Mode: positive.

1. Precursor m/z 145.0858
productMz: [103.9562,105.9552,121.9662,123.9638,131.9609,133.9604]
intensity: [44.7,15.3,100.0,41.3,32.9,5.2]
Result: Tentative composition C7H13O3+. Some main peaks are unassigned, so the spectrum may be mixed. It comes off at 10.1 min.

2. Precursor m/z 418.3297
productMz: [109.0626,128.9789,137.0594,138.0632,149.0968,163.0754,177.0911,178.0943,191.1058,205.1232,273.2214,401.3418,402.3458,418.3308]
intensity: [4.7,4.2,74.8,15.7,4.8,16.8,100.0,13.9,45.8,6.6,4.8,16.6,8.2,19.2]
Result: Tentative composition C26H44NO3+. This scan alone may not settle the call. It comes off at 10.1 min.

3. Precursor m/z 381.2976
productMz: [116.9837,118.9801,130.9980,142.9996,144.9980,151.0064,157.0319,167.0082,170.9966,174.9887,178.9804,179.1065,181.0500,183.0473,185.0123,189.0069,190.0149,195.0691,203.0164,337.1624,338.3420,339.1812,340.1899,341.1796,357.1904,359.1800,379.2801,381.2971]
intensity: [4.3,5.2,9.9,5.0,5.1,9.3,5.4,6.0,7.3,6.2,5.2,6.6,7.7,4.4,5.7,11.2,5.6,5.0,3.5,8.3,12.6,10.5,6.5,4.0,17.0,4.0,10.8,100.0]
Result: Tentative composition C21H42NaO4+. This scan alone may not settle the call. It comes off at 10.1 min.

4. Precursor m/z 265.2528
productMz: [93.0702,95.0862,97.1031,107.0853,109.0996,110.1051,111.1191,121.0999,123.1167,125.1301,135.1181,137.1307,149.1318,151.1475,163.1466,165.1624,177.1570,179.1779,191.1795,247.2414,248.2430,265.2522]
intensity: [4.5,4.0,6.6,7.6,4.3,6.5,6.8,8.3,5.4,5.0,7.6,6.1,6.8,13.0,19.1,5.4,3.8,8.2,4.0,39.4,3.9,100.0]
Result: Mass differences fit H2O to 247.2414. Composition C18H33O+; not identified further. This scan alone may not settle the call. It comes off at 10.1 min.

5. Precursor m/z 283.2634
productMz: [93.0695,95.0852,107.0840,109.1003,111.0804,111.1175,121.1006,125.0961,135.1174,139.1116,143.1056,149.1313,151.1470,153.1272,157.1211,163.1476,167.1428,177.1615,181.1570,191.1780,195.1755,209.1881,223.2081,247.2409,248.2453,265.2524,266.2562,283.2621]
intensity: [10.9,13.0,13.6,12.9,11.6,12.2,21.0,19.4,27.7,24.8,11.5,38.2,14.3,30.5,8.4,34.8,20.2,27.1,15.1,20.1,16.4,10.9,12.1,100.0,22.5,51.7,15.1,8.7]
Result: Mass differences fit H2O to 265.2524, 2 H2O to 247.2409. C18H35O2+; most likely C18H34O2 as [M+H]+. No structure assigned. It comes off at 10.1 min.

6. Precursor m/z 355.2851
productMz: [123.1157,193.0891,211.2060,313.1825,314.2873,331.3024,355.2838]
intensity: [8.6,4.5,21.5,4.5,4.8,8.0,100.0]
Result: Tentative composition C21H39O4+. This scan alone may not settle the call. It comes off at 10.0 min.

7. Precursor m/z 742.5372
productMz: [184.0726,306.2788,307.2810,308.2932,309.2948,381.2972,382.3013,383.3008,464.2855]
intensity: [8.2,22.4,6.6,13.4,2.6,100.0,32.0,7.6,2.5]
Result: Tentative composition C41H77NO8P+. It comes off at 10.1 min.
Possible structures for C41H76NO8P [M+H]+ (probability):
  LNAPE 18:1/N-18:2, CCCCCC=CCC=CCCCCCCCC(=O)NCCOP(=O)(O)OCC(O)COC(=O)CCCCCCCC=CCCCCCCCC 11%
  not listed 89%

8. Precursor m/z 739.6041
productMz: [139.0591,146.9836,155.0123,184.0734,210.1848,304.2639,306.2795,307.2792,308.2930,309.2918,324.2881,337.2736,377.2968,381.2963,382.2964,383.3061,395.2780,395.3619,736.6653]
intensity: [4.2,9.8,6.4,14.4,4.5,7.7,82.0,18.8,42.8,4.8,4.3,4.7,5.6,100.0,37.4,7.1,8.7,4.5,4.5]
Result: Tentative composition C42H84NaO8+. Some main peaks are unassigned, so the spectrum may be mixed. It comes off at 10.1 min.

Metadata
Organism: Homo sapiens
Mass spectrometer: maXis
Study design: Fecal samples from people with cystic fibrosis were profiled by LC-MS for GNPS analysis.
Clinical group: cystic fibrosis
Material: feces
Data set: CF Fecal study
